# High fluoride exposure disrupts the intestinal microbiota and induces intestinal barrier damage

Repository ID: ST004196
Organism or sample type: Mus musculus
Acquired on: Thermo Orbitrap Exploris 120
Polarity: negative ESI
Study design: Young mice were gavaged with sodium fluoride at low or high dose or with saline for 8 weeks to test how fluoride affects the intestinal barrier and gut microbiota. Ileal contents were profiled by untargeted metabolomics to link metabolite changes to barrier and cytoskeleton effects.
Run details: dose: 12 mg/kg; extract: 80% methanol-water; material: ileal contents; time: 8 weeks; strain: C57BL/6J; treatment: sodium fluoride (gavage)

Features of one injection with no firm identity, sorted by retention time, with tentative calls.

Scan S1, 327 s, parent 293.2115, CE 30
96.960 [41%] 121.102 [5%][C9H13-] 171.103 [7%][C9H15O3-] 221.155 [15%][C14H21O2-] 231.212 [5%][C17H27-] 236.105 [16%] 263.200 [31%][C17H27O2-] 275.201 [83%][C18H27O2-] 275.239 [5%] 293.213 [100%][C18H29O3- (precursor)]
Annotation: Tentatively the lipid FA 18:3;O (C18H30O3, [M-H]-). The spectrum may be mixed.

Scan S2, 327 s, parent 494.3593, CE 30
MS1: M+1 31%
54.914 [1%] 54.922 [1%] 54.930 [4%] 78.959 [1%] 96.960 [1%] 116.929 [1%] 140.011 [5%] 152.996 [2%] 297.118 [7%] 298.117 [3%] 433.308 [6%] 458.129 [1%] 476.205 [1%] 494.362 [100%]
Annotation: Tentative composition C25H53NO6P-. This scan alone may not settle the call.

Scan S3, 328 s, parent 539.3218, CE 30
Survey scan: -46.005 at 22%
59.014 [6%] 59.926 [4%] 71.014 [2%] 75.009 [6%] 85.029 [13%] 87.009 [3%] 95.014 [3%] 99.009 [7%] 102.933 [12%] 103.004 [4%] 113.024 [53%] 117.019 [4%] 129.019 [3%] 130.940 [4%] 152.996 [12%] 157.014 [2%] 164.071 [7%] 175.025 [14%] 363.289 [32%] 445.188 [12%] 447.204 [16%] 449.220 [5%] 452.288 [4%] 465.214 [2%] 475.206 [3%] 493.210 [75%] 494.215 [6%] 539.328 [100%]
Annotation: Neutral losses: C6H8O6 to 363.289. Formula: undetermined. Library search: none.

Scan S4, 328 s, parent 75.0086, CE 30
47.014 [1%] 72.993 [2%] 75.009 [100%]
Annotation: Ion formula C2H3O3-; adduct and structure open. This scan alone may not settle the call.

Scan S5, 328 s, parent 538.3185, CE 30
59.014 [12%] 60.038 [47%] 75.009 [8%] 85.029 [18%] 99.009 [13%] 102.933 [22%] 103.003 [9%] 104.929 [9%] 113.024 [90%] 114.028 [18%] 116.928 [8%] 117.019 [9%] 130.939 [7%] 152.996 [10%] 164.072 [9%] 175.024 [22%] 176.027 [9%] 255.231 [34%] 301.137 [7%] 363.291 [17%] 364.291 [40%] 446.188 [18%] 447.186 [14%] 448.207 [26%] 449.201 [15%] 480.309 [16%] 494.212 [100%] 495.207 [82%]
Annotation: Formula: undetermined. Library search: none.

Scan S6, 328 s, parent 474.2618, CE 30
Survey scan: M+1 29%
78.959 [10%][O3P-] 152.996 [20%][C3H6O5P-] 162.839 [2%] 171.006 [20%][C3H8O6P-] 214.050 [1%][C12H8NO3-] 400.225 [9%][C20H35NO5P-] 407.281 [1%] 429.299 [1%] 430.303 [2%] 474.261 [100%][C23H41NO7P- (precursor)]
Annotation: Tentative composition C23H41NO7P-. Likely class: Glycerophospholipids.

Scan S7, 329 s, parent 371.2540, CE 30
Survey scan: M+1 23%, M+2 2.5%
74.025 [16%][C2H4NO2-] 87.056 [8%][C3H7N2O-] 99.056 [17%][C4H7N2O-] 104.035 [7%][C3H6NO3-] 117.066 [7%][C4H9N2O2-] 131.046 [3%] 226.217 [3%] 266.212 [9%][C16H28NO2-] 284.223 [9%][C16H30NO3-] 297.254 [26%][C17H33N2O2-] 309.254 [44%][C18H33N2O2-] 327.264 [9%][C18H35N2O3-] 341.243 [100%][C18H33N2O4-] 371.254 [22%][C19H35N2O5- (precursor)]
Annotation: [M-H]- of C19H36N2O5; a weak lead is CCCCCCCCCCCCCC(=O)NCC(=O)NC(CO)C(=O)O or something close to it.
Ranked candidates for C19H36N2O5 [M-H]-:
- CCCCCCCCCCCCCC(=O)NCC(=O)NC(CO)C(=O)O (53%)
- CC(C)CCCCCCCCCCC(=O)NCC(=O)NC(CO)C(=O)O (in silico) (4%)
- not listed (43%)

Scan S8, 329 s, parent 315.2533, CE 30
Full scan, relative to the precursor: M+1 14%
112.937 [1%] 116.928 [1%] 283.111 [1%] 297.242 [4%][C18H33O3-] 313.238 [1%] 315.253 [100%][C18H35O4- (precursor)]
Annotation: Ion C18H35O4-, likely [M-H]- of C18H36O4; structure open. Likely class: Fatty Acyls.
Ranked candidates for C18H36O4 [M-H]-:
- 9,12-dihydroxy stearic acid, CCCCCCC(O)CCC(O)CCCCCCCC(=O)O (28%)
- 11,12-dihydroxyoctadecanoic acid, CCCCCCC(O)C(O)CCCCCCCCCC(=O)O (9%)
- 10,11-dihydroxy stearic acid, CCCCCCCC(O)C(O)CCCCCCCCC(=O)O (7%)
- 13,14-dihydroxy-octadecanoic acid, CCCCC(O)C(O)CCCCCCCCCCCC(=O)O (6%)
- 9,18-dihydroxyoctadecanoic acid, O=C(O)CCCCCCCC(O)CCCCCCCCCO (6%)
- not listed (44%)

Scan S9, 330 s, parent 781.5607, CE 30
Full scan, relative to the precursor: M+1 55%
389.268 [31%][C24H37O4-] 390.272 [2%] 391.283 [100%][C24H39O4-] 392.287 [7%]
Annotation: Tentative composition C48H77O8-. Likely class: Steroids and steroid derivatives.

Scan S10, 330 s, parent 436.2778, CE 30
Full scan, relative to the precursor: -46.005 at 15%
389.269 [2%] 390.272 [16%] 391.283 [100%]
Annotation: Ion formula C25H39O6-; adduct and structure open. Likely class: Steroids and steroid derivatives. What was isolated is the M+1 isotope of that ion.

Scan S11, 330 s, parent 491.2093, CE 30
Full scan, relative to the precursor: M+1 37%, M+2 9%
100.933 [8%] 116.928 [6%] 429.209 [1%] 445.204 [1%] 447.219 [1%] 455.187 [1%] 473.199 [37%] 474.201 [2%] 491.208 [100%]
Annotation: Neutral losses: H2O to 473.199. Tentative formulas, best first: C29H32ClN2O3- 0.19. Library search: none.

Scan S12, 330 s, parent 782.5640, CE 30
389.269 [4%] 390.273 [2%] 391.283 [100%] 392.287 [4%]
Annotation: Tentative composition C48H77O8-. What was isolated is the M+1 isotope of that ion.

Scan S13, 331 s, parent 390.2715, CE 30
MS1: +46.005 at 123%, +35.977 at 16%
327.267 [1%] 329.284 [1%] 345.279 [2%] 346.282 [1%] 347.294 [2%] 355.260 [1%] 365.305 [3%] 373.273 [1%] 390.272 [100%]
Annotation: Tentative composition C24H37O4-. What was isolated is the M+1 isotope of that ion.

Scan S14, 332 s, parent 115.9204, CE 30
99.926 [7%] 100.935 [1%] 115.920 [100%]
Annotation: Reads as inorganic or metal-containing ion.

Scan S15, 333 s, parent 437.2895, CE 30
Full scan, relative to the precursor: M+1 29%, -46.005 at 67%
391.284 [100%][C24H39O4-] 392.287 [3%]
Annotation: Ion formula C25H41O6-; adduct and structure open. Likely class: Steroids and steroid derivatives.

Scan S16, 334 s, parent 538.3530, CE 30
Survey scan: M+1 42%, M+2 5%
147.045 [1%][C9H7O2-] 152.996 [3%] 164.071 [10%][C9H10NO2-] 372.290 [1%][C24H38NO2-] 390.300 [3%][C24H40NO3-] 447.204 [1%] 451.281 [1%] 538.351 [100%][C33H48NO5- (precursor)]
Annotation: Likely Phenylalanine conjugated chenodeoxycholic acid, CC(CCC(=O)NC(Cc1ccccc1)C(=O)O)C1CCC2C3C(O)CC4CC(O)CCC4(C)C3CCC12C or a close isomer (C33H49NO5, [M-H]-). Likely class: Steroids and steroid derivatives.
Ranked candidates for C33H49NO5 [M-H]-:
- CC(CCC(=O)NC(CC(=O)O)c1ccccc1)C1CCC2C3C(O)CC4CC(O)CCC4(C)C3CCC12C (10%)
- Phe-DCA, CC(CCC(=O)NC(Cc1ccccc1)C(=O)O)C1CCC2C3CCC4CC(O)CCC4(C)C3CC(O)C12C (7%)
- Phenylalanine conjugated chenodeoxycholic acid, CC(CCC(=O)NC(Cc1ccccc1)C(=O)O)C1CCC2C3C(O)CC4CC(O)CCC4(C)C3CCC12C (5%)
- not listed (78%)

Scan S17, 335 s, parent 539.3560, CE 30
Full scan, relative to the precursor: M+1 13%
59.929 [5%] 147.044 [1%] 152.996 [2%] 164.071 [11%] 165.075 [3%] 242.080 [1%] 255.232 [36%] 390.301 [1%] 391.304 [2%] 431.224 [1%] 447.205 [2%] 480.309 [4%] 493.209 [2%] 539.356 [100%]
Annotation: Likely Phenylalanine conjugated chenodeoxycholic acid, CC(CCC(=O)NC(Cc1ccccc1)C(=O)O)C1CCC2C3C(O)CC4CC(O)CCC4(C)C3CCC12C or a close isomer (C33H49NO5, [M-H]-). Likely class: Steroids and steroid derivatives. What was isolated is the M+1 isotope of that ion.

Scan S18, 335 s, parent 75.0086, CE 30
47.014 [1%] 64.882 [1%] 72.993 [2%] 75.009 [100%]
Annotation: Ion C2H3O3-, likely [M-H]- of C2H4O3; structure open.

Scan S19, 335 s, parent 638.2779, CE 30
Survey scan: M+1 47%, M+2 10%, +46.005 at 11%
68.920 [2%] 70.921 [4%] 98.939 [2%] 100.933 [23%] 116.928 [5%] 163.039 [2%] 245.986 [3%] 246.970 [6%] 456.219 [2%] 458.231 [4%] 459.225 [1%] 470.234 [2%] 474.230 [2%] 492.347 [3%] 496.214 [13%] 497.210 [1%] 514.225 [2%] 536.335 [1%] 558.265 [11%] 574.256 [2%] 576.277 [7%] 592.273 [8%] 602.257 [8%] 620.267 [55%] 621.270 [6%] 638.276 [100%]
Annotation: Neutral losses: H2O to 620.267, 2 H2O to 602.257, CH2O2 to 592.273. Formula: undetermined. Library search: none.
